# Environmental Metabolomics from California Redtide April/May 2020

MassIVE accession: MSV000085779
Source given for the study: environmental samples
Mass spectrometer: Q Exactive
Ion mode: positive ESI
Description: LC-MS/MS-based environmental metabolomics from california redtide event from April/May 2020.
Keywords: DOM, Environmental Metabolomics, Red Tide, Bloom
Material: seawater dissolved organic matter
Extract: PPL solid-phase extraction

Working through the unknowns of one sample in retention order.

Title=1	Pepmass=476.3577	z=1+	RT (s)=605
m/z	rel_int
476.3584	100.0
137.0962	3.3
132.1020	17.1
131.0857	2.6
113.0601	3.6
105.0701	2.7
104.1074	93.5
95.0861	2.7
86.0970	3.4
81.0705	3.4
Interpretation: Tentative composition C25H50NO7+. (p = 0.70).
Peaks:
- 104.1074: C5H14NO+
- 132.1020: C6H14NO2+
- 476.3584: C25H50NO7+ precursor
Possible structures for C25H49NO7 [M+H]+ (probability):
- CCCCCCCCCCCCCCC(=O)OCC(O)COC(OCC[N+](C)(C)C)C(=O)[O-], p=0.27
- something else, p=0.73

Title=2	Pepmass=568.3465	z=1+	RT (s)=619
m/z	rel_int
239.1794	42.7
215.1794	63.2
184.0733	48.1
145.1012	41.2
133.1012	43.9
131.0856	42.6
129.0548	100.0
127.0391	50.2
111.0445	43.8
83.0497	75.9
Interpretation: Candidate ion formulas, none certain: C30H50NO9+, score 0.45. By mass alone: 145.1012 C11H13+, 131.0856 C10H11+, 129.0548 C6H9O3+, 127.0391 C6H7O3+, 111.0445 C6H7O2+, 83.0497 C5H7O+.

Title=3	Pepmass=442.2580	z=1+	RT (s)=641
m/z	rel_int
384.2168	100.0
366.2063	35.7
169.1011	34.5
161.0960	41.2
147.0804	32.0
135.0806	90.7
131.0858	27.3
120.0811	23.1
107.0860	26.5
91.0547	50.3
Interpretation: Tentative composition C26H36NO5+. (p = 0.82).
Peaks:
- 91.0547: C7H7+
- 107.0860: C8H11+
- 120.0811: C8H10N+
- 131.0858: C10H11+
- 135.0806: C9H11O+
- 147.0804: C10H11O+
- 161.0960: C11H13O+
- 169.1011: C13H13+
- 366.2063: C23H28NO3+ loss of C3H8O2
- 384.2168: C23H30NO4+ loss of C3H6O

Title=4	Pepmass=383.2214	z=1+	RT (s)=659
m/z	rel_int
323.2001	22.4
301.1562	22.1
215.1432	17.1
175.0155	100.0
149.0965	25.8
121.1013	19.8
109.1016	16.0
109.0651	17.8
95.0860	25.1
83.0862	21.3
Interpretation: Tentative composition C24H31O4+. A better scan would help confirm this. (p = 0.83).
Peaks:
- 83.0862: C6H11+
- 95.0860: C7H11+
- 109.0651: C7H9O+
- 109.1016: C8H13+
- 149.0965: C10H13O+
- 215.1432: C15H19O+
- 323.2001: C22H27O2+ loss of C2H4O2

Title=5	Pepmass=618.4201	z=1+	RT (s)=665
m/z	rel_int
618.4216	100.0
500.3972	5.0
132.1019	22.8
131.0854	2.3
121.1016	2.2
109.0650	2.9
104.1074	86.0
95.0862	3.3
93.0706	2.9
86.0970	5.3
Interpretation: Candidate ion formulas, none certain: C32H60NO10+, score 0.62. By mass alone: 132.1019 C6H14NO2+, 104.1074 C5H14NO+, 86.0970 C5H12N+. Often a marker: 104.1074 (choline); isomers are possible.

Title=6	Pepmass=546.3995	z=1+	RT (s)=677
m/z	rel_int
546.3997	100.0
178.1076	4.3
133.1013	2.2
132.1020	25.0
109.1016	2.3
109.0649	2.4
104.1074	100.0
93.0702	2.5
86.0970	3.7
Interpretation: Candidate ion formulas, none certain: C29H56NO8+, score 0.82. By mass alone: 132.1020 C6H14NO2+, 104.1074 C5H14NO+. Often a marker: 104.1074 (choline); isomers are possible.

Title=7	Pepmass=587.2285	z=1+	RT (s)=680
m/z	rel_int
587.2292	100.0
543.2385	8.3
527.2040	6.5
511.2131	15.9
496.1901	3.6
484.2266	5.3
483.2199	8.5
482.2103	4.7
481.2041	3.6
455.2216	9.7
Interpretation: C35H31N4O5+; most likely C35H30N4O5 as [M+H]+. No structure assigned. Likely class: Tetrapyrroles and derivatives. (p = 0.71).
Peaks:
- 511.2131: C33H27N4O2+ loss of C2H4O3
- 543.2385: C34H31N4O3+ loss of CO2
- 587.2292: C35H31N4O5+ precursor
Possible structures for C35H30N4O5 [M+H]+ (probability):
- C=CC1=C(C)c2cc3[nH]c(c(C=CC(=O)O)c3C)c3c4nc(cc5[nH]c(cc1n2)c(C)c5C=C)C(C)=C4C(=O)C3C(=O)OC, p=0.30
- something else, p=0.70

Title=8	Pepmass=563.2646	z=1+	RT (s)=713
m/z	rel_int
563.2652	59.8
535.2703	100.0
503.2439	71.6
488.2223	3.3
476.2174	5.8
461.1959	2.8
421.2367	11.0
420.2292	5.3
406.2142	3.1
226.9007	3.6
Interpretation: Tentative composition C34H35N4O4+. Likely class: Tetrapyrroles and derivatives. (p = 0.82).
Peaks:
- 420.2292: C25H30N3O3+
- 503.2439: C32H31N4O2+ loss of C2H4O2
- 535.2703: C33H35N4O3+ loss of CO
- 563.2652: C34H35N4O4+ precursor
Possible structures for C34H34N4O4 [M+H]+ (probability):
- C=CC1=C(C)c2cc3[nH]c(cc4nc(cc5[nH]c(cc1n2)c(C)c5CCC(=O)O)C(CCOC=O)=C4C)c(C)c3C=C, p=0.20
- something else, p=0.80

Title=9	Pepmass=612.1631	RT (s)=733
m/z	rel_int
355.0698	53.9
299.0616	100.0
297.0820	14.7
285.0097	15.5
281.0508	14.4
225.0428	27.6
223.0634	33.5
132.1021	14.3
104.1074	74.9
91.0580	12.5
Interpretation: By mass alone: 132.1021 C6H14NO2+, 104.1074 C5H14NO+. Often a marker: 104.1074 (choline); isomers are possible.

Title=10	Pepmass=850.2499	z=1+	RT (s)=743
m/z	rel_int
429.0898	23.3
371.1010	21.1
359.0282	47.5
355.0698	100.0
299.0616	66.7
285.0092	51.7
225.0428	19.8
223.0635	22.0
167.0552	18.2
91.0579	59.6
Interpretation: Reads as siloxane background ion. (p = 0.95)

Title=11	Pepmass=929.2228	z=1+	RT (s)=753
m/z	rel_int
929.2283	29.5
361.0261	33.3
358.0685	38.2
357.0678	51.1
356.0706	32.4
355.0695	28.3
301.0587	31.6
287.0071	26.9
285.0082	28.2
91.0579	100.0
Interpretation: Unknown.

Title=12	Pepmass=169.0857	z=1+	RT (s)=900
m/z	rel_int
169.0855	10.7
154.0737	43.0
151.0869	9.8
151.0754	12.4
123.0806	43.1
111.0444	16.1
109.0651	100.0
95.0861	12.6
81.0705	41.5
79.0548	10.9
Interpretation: C9H13O3+; most likely C9H12O3 as [M+H]+. No structure assigned. (p = 0.89).
Peaks:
- 79.0548: C6H7+ loss of C3H6O3
- 81.0705: C6H9+ loss of C3H4O3
- 95.0861: C7H11+ loss of C2H2O3
- 109.0651: C7H9O+ loss of C2H4O2
- 111.0444: C6H7O2+ loss of C3H6O
- 123.0806: C8H11O+ loss of CH2O2
- 151.0754: C9H11O2+ loss of H2O
- 169.0855: C9H13O3+ precursor
Possible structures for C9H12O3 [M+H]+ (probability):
- 3-methyl-2-(3-oxobutyl)-2H-furan-5-one, CC(=O)CCC1OC(=O)C=C1C, p=0.21
- 3,5-dimethyl-5-(2-oxopropyl)furan-2-one, CC(=O)CC1(C)C=C(C)C(=O)O1, p=0.10
- CC(=O)CCC1=C(C)COC1=O (in silico), p=0.05
- something else, p=0.64
